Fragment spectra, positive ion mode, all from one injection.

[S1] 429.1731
80.0558 1, 81.0712 1, 83.0499 1 C5H7O+, 87.0447 5 C4H7O2+, 89.0603 17 C4H9O2+, 93.0713 1, 95.0497 2 C6H7O+, 97.0662 1, 99.0445 3 C5H7O2+, 101.0612 1, 103.0393 3 C4H7O3+, 103.0758 4 C5H11O2+, 107.0870 2, 109.0651 2 C7H9O+, 111.0446 1 C6H7O2+, 111.0820 1, 121.1013 1 C9H13+, 123.0441 2 C7H7O2+, 123.0808 1 C8H11O+, 125.0962 2 C8H13O+, 127.0756 2 C7H11O2+, 133.0860 9, 149.0982 1, 155.0701 6 C8H11O3+, 165.0910 1 C10H13O2+, 173.0833 1, 177.1124 3 C8H17O4+, 183.1017 1 C10H15O3+, 213.0733 25 C8H14NaO5+, 214.0769 3, 217.1068 7 C10H17O5+, 239.0885 9 C10H16NaO5+, 331.1898 1, 349.2004 2, 367.2182 2, 429.1728 100 C18H30NaO10+ precursor
Best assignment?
Likely formula C18H30O10 ([M+Na]+, ion C18H30NaO10+). Estimated probability 0.81. tR 184 s.

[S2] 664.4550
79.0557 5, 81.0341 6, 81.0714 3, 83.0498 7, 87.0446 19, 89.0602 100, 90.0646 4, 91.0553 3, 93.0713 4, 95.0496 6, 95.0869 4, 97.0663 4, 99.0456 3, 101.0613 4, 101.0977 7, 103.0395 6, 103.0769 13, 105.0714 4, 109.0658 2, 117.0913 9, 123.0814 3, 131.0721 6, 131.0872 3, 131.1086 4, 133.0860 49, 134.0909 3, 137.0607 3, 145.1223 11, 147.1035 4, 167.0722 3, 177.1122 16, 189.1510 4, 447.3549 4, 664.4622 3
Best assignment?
Ranked ion formulas (unconfirmed): C34H67NO9P+, score 0.57. The first would be C34H66NO9P as [M+H]+. Assuming C34H67NO9P+: main product ions: 145.1223 C8H17O2+, 117.0913 C6H13O2+, 103.0395 C4H7O3+, 95.0496 C6H7O+, 87.0446 C4H7O2+, 83.0498 C5H7O+, 81.0341 C5H5O+. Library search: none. tR 213 s.

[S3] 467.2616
80.0558 6, 81.0705 8 C6H9+, 85.0661 7, 87.0447 18 C4H7O2+, 89.0603 63 C4H9O2+, 93.0709 8 C7H9+, 95.0507 6, 95.0861 9 C7H11+, 97.0663 7, 99.0456 12, 101.0604 9 C5H9O2+, 102.0682 9, 103.0396 11 C4H7O3+, 107.0872 8, 109.0651 12 C7H9O+, 117.0915 10 C6H13O2+, 121.1028 6, 123.0440 10 C7H7O2+, 123.0807 9 C8H11O+, 125.0964 11 C8H13O+, 133.0862 35, 133.1027 7, 135.0822 7, 149.0981 8, 165.0928 9, 167.0708 7 C9H11O3+, 177.1123 9 C8H17O4+, 183.1037 6, 216.1270 7, 251.1253 100 C12H20NaO4+, 252.1288 18, 265.1416 13 C13H22NaO4+, 293.1359 16 C14H22NaO5+, 309.1675 9 C15H26NaO5+, 351.1790 9 C17H28NaO6+, 467.2606 57 C23H40NaO8+ precursor
What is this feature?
Best ion formula, uncertain: C23H40NaO8+. This spectrum alone may not be enough to confirm it. Estimated probability 0.59. tR 217 s.

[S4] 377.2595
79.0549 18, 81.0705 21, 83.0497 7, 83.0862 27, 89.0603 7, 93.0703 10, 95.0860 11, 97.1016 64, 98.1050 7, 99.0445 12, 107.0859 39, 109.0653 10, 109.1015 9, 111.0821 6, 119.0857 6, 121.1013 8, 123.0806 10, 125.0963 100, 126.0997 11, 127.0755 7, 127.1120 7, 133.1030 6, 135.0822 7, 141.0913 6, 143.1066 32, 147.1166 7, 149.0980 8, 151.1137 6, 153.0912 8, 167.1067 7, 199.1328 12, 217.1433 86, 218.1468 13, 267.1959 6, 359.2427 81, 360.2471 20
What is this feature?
Small ions: 147.1166 C11H15+, 141.0913 C8H13O2+, 127.1120 C8H15O+, 127.0755 C7H11O2+, 125.0963 C8H13O+, 123.0806 C8H11O+, 121.1013 C9H13+, 119.0857 C9H11+, 109.1015 C8H13+, 109.0653 C7H9O+, 107.0859 C8H11+, 99.0445 C5H7O2+, 97.1016 C7H13+, 95.0860 C7H11+, 93.0703 C7H9+, 89.0603 C4H9O2+, 83.0862 C6H11+, 83.0497 C5H7O+, 81.0705 C6H9+, 79.0549 C6H7+. No confident formula. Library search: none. tR 218 s.

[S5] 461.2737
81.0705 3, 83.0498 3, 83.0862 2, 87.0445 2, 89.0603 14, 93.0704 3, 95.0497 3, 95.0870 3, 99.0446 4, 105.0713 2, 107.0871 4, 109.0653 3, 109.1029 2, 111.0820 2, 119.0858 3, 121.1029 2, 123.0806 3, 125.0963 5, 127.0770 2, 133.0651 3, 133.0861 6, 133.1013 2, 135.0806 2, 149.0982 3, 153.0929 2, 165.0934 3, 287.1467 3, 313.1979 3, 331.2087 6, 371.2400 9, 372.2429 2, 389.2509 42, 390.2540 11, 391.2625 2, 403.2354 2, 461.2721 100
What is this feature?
Small ions: 135.0806 C9H11O+, 125.0963 C8H13O+, 123.0806 C8H11O+, 119.0858 C9H11+, 109.0653 C7H9O+, 99.0446 C5H7O2+, 95.0497 C6H7O+, 93.0704 C7H9+, 89.0603 C4H9O2+, 87.0445 C4H7O2+, 83.0862 C6H11+, 83.0498 C5H7O+, 81.0705 C6H9+. No confident formula. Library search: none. tR 217 s.

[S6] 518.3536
87.0445 19 C4H7O2+, 89.0602 100 C4H9O2+, 90.0636 5, 103.0393 28 C4H7O3+, 103.0757 90 C5H11O2+, 104.0791 7, 107.0714 2, 117.0923 3, 131.0702 6 C6H11O3+, 133.0860 83, 134.0912 7, 147.0667 3, 147.1015 47 C7H15O3+, 148.1067 5, 175.0986 3, 177.1120 27 C8H17O4+, 181.0496 11 C9H9O4+, 182.0554 3, 191.1299 2, 221.1380 5 C10H21O5+, 283.1796 3, 365.0840 5, 415.2609 4, 447.3557 4, 473.2956 17 C21H45O11+ (C2H7N lost), 474.3009 6, 518.3535 33 C23H52NO11+ precursor
What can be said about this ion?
Best ion formula, uncertain: C23H52NO11+. This spectrum alone may not be enough to confirm it. Estimated probability 0.52. tR 152 s.

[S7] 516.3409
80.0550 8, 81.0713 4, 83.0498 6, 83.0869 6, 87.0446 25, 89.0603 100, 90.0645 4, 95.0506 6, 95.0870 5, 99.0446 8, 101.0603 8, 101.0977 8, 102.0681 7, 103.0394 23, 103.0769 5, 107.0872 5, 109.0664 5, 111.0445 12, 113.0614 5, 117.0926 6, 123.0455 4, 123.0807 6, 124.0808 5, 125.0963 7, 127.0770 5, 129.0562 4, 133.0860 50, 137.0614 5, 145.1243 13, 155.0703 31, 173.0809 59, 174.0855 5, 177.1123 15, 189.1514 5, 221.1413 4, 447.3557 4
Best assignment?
Small ions: 125.0963 C8H13O+, 123.0807 C8H11O+, 111.0445 C6H7O2+, 103.0394 C4H7O3+, 101.0603 C5H9O2+, 99.0446 C5H7O2+, 89.0603 C4H9O2+, 87.0446 C4H7O2+, 83.0498 C5H7O+. No confident formula. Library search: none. tR 222 s.

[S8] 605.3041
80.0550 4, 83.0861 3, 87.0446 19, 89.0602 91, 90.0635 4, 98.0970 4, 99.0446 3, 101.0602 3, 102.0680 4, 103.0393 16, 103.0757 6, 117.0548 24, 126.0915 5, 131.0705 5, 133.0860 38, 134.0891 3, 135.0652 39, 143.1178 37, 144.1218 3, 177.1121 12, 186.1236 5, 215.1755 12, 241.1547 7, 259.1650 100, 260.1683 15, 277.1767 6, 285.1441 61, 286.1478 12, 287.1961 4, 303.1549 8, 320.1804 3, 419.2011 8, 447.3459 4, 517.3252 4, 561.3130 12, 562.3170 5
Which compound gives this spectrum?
Small ions: 117.0548 C5H9O3+, 103.0757 C5H11O2+, 103.0393 C4H7O3+, 89.0602 C4H9O2+, 87.0446 C4H7O2+. Ranked ion formulas (unconfirmed): C29H46N2NaO10+, score 0.16. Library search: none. tR 208 s.

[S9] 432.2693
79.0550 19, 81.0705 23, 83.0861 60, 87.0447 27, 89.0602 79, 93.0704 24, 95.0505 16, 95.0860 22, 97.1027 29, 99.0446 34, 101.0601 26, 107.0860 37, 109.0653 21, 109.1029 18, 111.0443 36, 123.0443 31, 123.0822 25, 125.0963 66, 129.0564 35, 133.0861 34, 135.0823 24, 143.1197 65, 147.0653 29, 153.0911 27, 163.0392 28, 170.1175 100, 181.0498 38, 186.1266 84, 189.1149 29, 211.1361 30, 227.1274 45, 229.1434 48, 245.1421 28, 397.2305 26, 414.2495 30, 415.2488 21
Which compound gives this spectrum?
Small ions: 125.0963 C8H13O+, 123.0443 C7H7O2+, 111.0443 C6H7O2+, 109.0653 C7H9O+, 107.0860 C8H11+, 101.0601 C5H9O2+, 99.0446 C5H7O2+, 95.0860 C7H11+, 93.0704 C7H9+, 89.0602 C4H9O2+, 87.0447 C4H7O2+, 83.0861 C6H11+, 81.0705 C6H9+, 79.0550 C6H7+. No confident formula. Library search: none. tR 219 s.

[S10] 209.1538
81.0341 9 C5H5O+, 81.0705 11 C6H9+, 83.0497 9 C5H7O+, 91.0547 7 C7H7+, 93.0704 18 C7H9+, 95.0496 13 C6H7O+, 95.0860 10 C7H11+, 99.0445 31 C5H7O2+, 99.0809 17 C6H11O+, 105.0339 23 C7H5O+, 105.0703 10 C8H9+, 106.0417 7, 107.0859 19 C8H11+, 109.0650 19 C7H9O+, 109.1015 20 C8H13+, 111.0807 9 C7H11O+ (C6H10O lost), 119.0857 9 C9H11+ (C4H10O2 lost), 121.0651 12 C8H9O+ (C5H12O lost), 121.1014 18 C9H13+ (C4H8O2 lost), 123.0807 16 C8H11O+ (C5H10O lost), 123.1170 9 C9H15+ (C4H6O2 lost), 127.0754 9 C7H11O2+ (C6H10 lost), 133.1013 18, 135.0805 10 C9H11O+ (C4H10O lost), 147.1168 9 C11H15+ (C2H6O2 lost), 149.0597 59, 149.0961 16 C10H13O+ (C3H8O lost), 149.1325 14 C11H17+ (C2H4O2 lost), 151.1117 16 C10H15O+ (C3H6O lost), 153.0910 29 C9H13O2+ (C4H8 lost), 165.1274 100 C11H17O+ (C2H4O lost), 166.1308 14, 173.1324 9 C13H17+ (2 H2O lost), 177.0547 8, 191.1431 8 C13H19O+ (H2O lost), 209.1535 56 C13H21O2+ precursor
Best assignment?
Likely formula C13H20O2 ([M+H]+, ion C13H21O2+). Estimated probability 0.78. tR 189 s.

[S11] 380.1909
83.0496 2, 101.0601 3, 111.0443 8 C6H7O2+, 129.0546 3, 155.0701 23 C8H11O3+, 156.0735 2, 173.0808 100 C8H13O4+, 174.0841 11, 217.1069 33 C10H17O5+, 218.1101 4, 345.1540 23 C16H25O8+ (H2O + NH3 lost), 346.1573 6
What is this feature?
Likely O=C(O)CCCCC(=O)OCCOCCOC(=O)CCCCC(=O)O (C16H26O9, [M+NH4]+). Likely class: Carboxylic acids and derivatives. Estimated probability 0.78. tR 180 s.
Ranked candidates for C16H26O9 [M+NH4]+: O=C(O)CCCCC(=O)OCCOCCOC(=O)CCCCC(=O)O 0.78; other 0.22

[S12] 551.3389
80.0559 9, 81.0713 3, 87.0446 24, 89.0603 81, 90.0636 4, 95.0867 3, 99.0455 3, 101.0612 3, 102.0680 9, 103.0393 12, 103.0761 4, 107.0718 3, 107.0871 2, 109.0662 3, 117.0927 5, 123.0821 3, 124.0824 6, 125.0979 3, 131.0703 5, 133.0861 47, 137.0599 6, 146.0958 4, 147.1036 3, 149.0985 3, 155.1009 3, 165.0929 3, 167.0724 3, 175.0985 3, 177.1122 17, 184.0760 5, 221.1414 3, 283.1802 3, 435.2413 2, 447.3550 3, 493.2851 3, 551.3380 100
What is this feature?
Small ions: 103.0393 C4H7O3+, 89.0603 C4H9O2+, 87.0446 C4H7O2+. No confident formula. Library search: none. tR 216 s.

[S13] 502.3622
80.0558 4, 81.0712 3, 83.0499 3, 83.0863 5 C6H11+, 87.0446 14 C4H7O2+, 89.0602 100, 90.0645 5, 95.0506 3, 95.0861 3, 97.0664 2, 99.0444 3, 101.0602 3, 101.0965 16 C6H13O+, 102.0682 4, 103.0393 5 C4H7O3+, 103.0769 4, 107.0871 3, 117.0912 6 C6H13O2+, 124.0823 3, 125.0963 3, 131.1082 2, 133.0860 37, 134.0911 3, 143.1195 3, 145.1223 23 C8H17O2+, 149.0982 2, 153.0927 2, 160.0625 6, 173.0831 3, 177.1121 13, 189.1484 12 C10H21O3+, 221.1415 3, 239.1529 2, 283.1765 3, 447.3443 3, 485.3335 3
What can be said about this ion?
Best ion formula, uncertain: C27H49N3NaO4+. This ion alone may not settle the call. Estimated probability 0.66. tR 215 s.

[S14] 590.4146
80.0558 6, 83.0862 4 C6H11+, 87.0447 21 C4H7O2+, 89.0603 100 C4H9O2+, 90.0636 5, 95.0505 3, 99.0456 3, 101.0612 3, 101.0965 13 C6H13O+, 102.0680 7, 103.0395 6 C4H7O3+, 103.0757 4 C5H11O2+, 107.0720 3, 107.0871 2, 109.0664 2, 115.0772 2, 117.0913 8 C6H13O2+, 123.0822 2, 124.0809 5, 125.0979 2, 131.0706 6 C6H11O3+, 131.1082 3, 133.0860 49, 134.0899 3, 145.1224 17 C8H17O2+, 175.0987 2, 177.1122 17 C8H17O4+, 189.1484 9 C10H21O3+, 221.1379 5 C10H21O5+, 283.1790 2, 447.3561 3
Annotation?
Best ion formula, uncertain: C27H60NO12+. Estimated probability 0.80. tR 221 s.

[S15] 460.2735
87.0446 16 C4H7O2+, 89.0602 59 C4H9O2+, 90.0634 3, 103.0393 81 C4H7O3+, 103.0757 76 C5H11O2+, 104.0427 3, 104.0789 5, 117.0547 7 C5H9O3+, 117.0911 2, 121.0859 2, 131.0704 5 C6H11O3+, 133.0859 40, 134.0894 3, 135.0650 3, 147.0651 8 C6H11O4+, 147.1015 33 C7H15O3+, 148.1048 4, 163.0963 2, 171.0651 3, 175.0963 2, 177.0547 5 C10H9O3+, 177.1120 10 C8H17O4+, 181.0494 100 C9H9O4+, 182.0527 9, 191.0913 4, 191.1274 4, 207.1227 3, 217.0859 3, 235.1172 5 C10H19O6+, 245.0804 4, 246.1332 2, 260.1490 2, 291.0973 2, 443.2383 4, 447.3472 4, 460.2675 4
Which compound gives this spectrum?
Likely formula C19H38O11 ([M+NH4]+, ion C19H42NO11+). This scan alone may not settle the call. Estimated probability 0.83. tR 150 s.
Ranked candidates for C19H38O11 [M+NH4]+: O=COCCOCCOCCOCCOCCOCCOCCOCCOCCO (in silico) 0.15; O=C(O)CCOCCOCCOCCOCCOCCOCCOCCOCCO 0.09; other 0.76

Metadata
Source given for the study: environmental samples
Acquired on: Q Exactive
Study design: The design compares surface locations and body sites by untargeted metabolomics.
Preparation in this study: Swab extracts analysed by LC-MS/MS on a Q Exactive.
Material: car surface swab
Area: driver
Project: MS Human habitat Group 3
